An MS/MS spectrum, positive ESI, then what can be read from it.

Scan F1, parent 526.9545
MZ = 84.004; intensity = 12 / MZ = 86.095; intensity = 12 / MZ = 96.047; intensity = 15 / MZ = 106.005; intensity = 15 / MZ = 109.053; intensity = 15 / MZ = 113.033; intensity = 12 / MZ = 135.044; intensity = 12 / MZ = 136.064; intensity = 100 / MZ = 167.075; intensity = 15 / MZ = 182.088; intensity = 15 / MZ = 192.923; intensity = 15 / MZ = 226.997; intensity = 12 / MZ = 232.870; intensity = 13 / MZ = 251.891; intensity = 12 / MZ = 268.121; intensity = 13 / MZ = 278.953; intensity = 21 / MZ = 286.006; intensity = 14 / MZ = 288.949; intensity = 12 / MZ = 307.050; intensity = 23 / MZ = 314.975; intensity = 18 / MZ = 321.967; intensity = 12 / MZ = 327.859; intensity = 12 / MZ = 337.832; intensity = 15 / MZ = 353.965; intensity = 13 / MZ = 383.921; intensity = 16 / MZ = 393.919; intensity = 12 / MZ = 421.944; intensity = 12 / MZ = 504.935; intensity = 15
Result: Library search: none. No confident formula. Small ions: 113.033 C4H5N2O2+, 86.095 C5H12N+. Retention time: 31 s.

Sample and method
Sample origin: Mus musculus
Instrument: maXis
Study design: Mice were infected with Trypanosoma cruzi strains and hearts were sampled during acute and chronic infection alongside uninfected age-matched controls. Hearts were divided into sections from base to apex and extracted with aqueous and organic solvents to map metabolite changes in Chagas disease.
Material: heart tissue
Health: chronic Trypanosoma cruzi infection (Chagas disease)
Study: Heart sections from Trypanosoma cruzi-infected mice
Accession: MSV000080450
